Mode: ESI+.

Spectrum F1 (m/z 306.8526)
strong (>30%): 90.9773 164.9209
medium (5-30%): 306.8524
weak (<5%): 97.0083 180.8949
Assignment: Likely inorganic or metal-containing ion. The spectrum may be mixed. RT 1979 s. Collision energy 27.5.

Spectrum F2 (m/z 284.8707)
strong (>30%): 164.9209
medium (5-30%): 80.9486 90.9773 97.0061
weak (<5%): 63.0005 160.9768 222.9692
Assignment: Likely inorganic or metal-containing ion. The spectrum may be mixed. RT 1979 s. Collision energy 27.5.

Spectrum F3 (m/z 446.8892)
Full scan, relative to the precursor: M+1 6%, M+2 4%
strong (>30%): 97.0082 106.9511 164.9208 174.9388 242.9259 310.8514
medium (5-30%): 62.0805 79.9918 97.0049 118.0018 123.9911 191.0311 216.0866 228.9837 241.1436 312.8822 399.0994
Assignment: Likely inorganic or metal-containing ion. RT 1982 s. Collision energy 27.5.

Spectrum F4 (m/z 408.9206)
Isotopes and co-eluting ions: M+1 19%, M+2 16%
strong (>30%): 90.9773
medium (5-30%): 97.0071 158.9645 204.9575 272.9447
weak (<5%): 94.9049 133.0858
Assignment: Likely inorganic or metal-containing ion. RT 1981 s. Collision energy 27.5.

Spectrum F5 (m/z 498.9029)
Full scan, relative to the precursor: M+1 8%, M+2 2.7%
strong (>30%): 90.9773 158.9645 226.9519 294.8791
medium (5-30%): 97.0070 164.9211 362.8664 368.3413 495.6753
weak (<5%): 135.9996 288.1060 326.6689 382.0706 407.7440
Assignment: Likely inorganic or metal-containing ion. RT 1984 s. Collision energy 27.5.

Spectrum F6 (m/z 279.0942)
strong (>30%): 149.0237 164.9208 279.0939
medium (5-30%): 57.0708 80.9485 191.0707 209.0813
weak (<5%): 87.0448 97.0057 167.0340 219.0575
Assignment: Best ion formula, uncertain: C18H16OP+. Some main peaks are unassigned, so the spectrum may be mixed. The spectrum may be mixed. RT 1980 s. Collision energy 27.5.

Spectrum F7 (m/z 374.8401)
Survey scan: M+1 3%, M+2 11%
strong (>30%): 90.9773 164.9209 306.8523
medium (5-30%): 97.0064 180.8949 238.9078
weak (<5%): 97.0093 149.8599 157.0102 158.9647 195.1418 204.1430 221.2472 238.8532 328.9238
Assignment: Likely inorganic or metal-containing ion. RT 1979 s. Collision energy 27.5.

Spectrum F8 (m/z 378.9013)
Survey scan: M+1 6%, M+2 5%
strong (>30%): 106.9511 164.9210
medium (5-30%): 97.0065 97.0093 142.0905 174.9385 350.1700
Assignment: Likely inorganic or metal-containing ion. RT 1983 s. Collision energy 27.5.

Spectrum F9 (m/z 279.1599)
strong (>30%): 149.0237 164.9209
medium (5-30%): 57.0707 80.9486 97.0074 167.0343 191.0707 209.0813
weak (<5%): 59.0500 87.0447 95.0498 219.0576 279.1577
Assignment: Best ion formula, uncertain: C16H23O4+. The spectrum may be mixed. RT 1984 s. Collision energy 27.5.
Candidates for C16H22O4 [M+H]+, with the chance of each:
Diisobutyl phthalate, CC(C)COC(=O)c1ccccc1C(=O)OCC(C)C (0.18)
not listed (0.82)
Assigned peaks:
57.0707 = C4H9+
87.0447 = C4H7O2+
149.0237 = C8H5O3+
167.0343 = C8H7O4+
191.0707 = C11H11O3+ loss of C5H12O
209.0813 = C11H13O4+ loss of C5H10
279.1577 = C16H23O4+ (precursor)

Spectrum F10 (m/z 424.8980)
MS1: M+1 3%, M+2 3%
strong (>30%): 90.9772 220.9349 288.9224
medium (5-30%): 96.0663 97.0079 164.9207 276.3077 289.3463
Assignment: Likely inorganic or metal-containing ion. A better scan would help confirm this. RT 1980 s. Collision energy 27.5.

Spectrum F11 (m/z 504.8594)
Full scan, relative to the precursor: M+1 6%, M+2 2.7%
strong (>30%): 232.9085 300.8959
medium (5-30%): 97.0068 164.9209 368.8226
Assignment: Likely inorganic or metal-containing ion. RT 1984 s. Collision energy 27.5.

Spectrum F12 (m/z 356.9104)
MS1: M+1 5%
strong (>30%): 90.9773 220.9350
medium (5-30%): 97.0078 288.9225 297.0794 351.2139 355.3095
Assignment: Likely inorganic or metal-containing ion. A better scan would help confirm this. RT 1982 s. Collision energy 27.5.

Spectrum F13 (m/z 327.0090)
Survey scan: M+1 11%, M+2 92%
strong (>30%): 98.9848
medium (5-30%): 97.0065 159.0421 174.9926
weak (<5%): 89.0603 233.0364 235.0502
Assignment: Best ion formula, uncertain: C9H19Cl3O4P+. RT 1979 s. Collision energy 27.5.

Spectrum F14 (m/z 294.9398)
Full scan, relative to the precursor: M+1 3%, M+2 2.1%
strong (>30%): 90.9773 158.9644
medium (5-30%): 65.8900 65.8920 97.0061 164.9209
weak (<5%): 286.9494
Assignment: Likely inorganic or metal-containing ion. RT 1981 s. Collision energy 27.5.

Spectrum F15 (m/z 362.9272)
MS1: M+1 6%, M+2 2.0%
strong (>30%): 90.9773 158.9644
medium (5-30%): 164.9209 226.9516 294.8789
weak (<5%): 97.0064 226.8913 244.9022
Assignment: Likely inorganic or metal-containing ion. RT 1983 s. Collision energy 27.5.

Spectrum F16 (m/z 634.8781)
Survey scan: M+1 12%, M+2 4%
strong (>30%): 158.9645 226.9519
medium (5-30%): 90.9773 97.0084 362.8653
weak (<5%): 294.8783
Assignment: Likely inorganic or metal-containing ion. RT 1979 s. Collision energy 27.5.

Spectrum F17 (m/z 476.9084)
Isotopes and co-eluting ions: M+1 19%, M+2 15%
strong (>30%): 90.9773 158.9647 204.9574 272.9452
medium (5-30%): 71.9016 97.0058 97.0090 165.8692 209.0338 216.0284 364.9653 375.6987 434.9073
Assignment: Likely inorganic or metal-containing ion. RT 1982 s. Collision energy 27.5.

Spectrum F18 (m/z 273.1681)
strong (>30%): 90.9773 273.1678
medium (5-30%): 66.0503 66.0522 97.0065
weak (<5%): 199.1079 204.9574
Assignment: Likely inorganic or metal-containing ion. A better scan would help confirm this. The spectrum may be mixed. RT 1982 s. Collision energy 27.5.

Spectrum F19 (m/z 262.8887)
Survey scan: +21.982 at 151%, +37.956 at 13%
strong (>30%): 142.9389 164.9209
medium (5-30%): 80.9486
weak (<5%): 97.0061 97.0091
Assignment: Likely inorganic or metal-containing ion. RT 1980 s. Collision energy 27.5.

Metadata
Sample origin: Homo sapiens
Instrument: Thermo Q Exactive Orbitrap
Extract: ACN phase
Treatment: adipogenic differentiation cocktail
Strain: TERT-hWA
Time: day 19
Method: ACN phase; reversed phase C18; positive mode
Material: Adipocyte spheroids
Project: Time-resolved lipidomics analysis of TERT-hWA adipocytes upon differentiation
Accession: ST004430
